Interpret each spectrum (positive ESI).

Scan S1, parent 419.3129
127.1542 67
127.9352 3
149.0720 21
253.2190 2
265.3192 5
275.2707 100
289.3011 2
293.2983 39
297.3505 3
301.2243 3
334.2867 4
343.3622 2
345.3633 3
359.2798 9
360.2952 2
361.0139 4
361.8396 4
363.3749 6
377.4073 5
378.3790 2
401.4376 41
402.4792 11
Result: Ion formula probably C26H43O4+. Some main peaks are unassigned, so the spectrum may be mixed. It comes off at 5236 s.

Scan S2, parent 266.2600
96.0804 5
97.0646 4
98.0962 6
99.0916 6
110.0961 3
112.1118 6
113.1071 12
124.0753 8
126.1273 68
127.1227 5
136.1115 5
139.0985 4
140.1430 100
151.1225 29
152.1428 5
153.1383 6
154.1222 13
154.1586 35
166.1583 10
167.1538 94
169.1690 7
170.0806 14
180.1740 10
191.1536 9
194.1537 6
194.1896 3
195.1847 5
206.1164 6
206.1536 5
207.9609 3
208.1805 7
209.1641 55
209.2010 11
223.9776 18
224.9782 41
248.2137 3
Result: Fragments with one fitting formula: 169.1690 C10H21N2+, 167.1538 C10H19N2+, 166.1583 C11H20N+, 154.1586 C10H20N+, 153.1383 C9H17N2+, 151.1225 C9H15N2+, 140.1430 C9H18N+, 126.1273 C8H16N+, 113.1071 C6H13N2+, 112.1118 C7H14N+, 99.0916 C5H11N2+, 98.0962 C6H12N+. Formula: undetermined. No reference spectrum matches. It comes off at 5243 s.

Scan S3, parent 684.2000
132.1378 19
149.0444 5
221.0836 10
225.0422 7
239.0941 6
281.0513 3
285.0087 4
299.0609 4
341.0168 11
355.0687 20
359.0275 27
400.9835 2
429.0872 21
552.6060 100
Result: Likely siloxane background ion. Estimated probability 0.95. It comes off at 5246 s.

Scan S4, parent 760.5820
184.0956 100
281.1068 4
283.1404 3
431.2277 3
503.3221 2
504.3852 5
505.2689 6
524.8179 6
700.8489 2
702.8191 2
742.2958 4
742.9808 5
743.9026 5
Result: Ion formula probably C42H83NO8P+. Likely class: Glycerophospholipids. Estimated probability 0.83. It comes off at 5254 s.
Fragment ions: 184.0956: C9H14NO3+

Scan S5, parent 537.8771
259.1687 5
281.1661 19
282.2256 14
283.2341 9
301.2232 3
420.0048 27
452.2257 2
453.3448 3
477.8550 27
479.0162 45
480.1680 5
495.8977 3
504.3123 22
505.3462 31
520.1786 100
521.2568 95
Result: Likely inorganic or metal-containing ion. A better scan would help confirm this. Estimated probability 0.78. It comes off at 5282 s.

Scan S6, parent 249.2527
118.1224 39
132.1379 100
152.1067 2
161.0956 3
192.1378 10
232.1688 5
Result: Fragments with one fitting formula: 132.1379 C7H18NO+, 118.1224 C6H16NO+. Formula: undetermined. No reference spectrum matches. It comes off at 5282 s.

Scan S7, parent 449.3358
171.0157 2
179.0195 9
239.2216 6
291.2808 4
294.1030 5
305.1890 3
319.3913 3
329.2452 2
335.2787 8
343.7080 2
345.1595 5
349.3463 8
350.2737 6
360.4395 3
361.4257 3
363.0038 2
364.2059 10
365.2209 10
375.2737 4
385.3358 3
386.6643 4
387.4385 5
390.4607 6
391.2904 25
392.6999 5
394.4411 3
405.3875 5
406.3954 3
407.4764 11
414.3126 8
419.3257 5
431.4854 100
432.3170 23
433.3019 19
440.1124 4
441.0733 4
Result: Ion formula probably C26H45N2O4+. A better scan would help confirm this. It comes off at 5285 s.

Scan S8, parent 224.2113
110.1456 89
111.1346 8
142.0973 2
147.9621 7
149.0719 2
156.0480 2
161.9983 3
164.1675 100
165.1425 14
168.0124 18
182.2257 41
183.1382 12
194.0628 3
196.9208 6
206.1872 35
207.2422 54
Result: Composition C13H26N3+; not identified further. A better scan would help confirm this. Some main peaks are unassigned, so the spectrum may be mixed. It comes off at 5288 s.

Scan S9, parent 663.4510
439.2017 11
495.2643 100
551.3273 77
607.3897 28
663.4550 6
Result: Likely Tris(2,4-di-tert-butylphenyl)phosphate, CC(C)(C)c1ccc(OP(=O)(Oc2ccc(C(C)(C)C)cc2C(C)(C)C)Oc2ccc(C(C)(C)C)cc2C(C)(C)C)c(C(C)(C)C)c1 (C42H63O4P, [M+H]+). Likely class: Organic phosphoric acids and derivatives. Estimated probability 0.80. It comes off at 5290 s.
Fragment ions: 663.4550: C42H64O4P+ precursor; 607.3897: C38H56O4P+ (loss of C4H8); 551.3273: C34H48O4P+; 495.2643: C30H40O4P+; 439.2017: C26H32O4P+
Chance of each structure for C42H63O4P [M+H]+: Tris(2,4-di-tert-butylphenyl)phosphate, CC(C)(C)c1ccc(OP(=O)(Oc2ccc(C(C)(C)C)cc2C(C)(C)C)Oc2ccc(C(C)(C)C)cc2C(C)(C)C)c(C(C)(C)C)c1 (0.80); tris(3,5-ditert-butylphenyl) phosphate, CC(C)(C)c1cc(OP(=O)(Oc2cc(C(C)(C)C)cc(C(C)(C)C)c2)Oc2cc(C(C)(C)C)cc(C(C)(C)C)c2)cc(C(C)(C)C)c1 (0.04); none of these (0.16)

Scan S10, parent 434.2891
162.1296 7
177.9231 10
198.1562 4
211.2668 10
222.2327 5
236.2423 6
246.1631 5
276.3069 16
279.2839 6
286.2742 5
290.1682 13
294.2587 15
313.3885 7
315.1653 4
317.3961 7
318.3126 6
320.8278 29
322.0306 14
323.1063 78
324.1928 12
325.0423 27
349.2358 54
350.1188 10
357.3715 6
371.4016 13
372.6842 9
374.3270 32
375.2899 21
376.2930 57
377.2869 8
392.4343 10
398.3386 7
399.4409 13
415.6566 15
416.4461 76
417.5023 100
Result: Ion formula probably C25H40NO5+. Some main peaks are unassigned, so the spectrum may be mixed. It comes off at 5300 s.

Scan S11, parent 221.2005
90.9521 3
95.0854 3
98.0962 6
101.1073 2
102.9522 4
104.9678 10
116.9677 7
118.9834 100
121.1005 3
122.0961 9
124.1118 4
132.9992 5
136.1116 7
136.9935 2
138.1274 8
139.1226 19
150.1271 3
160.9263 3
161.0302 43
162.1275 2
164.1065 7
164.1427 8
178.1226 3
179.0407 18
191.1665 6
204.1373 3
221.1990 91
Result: Ion formula probably C14H25N2+. Another ion of the same compound would help confirm this. It comes off at 5300 s.

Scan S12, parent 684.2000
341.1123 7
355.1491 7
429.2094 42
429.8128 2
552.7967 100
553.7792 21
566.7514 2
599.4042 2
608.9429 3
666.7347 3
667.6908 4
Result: Likely siloxane background ion. A better scan would help confirm this. Estimated probability 0.93. It comes off at 5305 s.

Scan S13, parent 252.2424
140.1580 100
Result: Composition C15H30N3+; not identified further. A better scan would help confirm this. Some main peaks are unassigned, so the spectrum may be mixed. It comes off at 5319 s.

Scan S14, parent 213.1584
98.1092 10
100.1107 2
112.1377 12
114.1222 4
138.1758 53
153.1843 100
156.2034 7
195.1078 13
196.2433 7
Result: Composition C11H21N2O2+; not identified further. A better scan would help confirm this. Some main peaks are unassigned, so the spectrum may be mixed. It comes off at 5333 s.

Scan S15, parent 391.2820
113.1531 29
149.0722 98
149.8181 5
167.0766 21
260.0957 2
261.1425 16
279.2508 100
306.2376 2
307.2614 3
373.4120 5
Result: Ion formula probably C24H39O4+. A better scan would help confirm this. Some main peaks are unassigned, so the spectrum may be mixed. It comes off at 5340 s.

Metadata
Sample origin: Homo sapiens
Instrument: LTQ Orbitrap Velos
Study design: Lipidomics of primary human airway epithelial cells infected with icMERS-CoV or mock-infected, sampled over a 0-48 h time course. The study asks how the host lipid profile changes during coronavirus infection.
Time: 0 h
Method: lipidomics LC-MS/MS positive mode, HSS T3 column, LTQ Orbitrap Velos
Material: primary human airway epithelial cells
Treatment: mock infection
Project: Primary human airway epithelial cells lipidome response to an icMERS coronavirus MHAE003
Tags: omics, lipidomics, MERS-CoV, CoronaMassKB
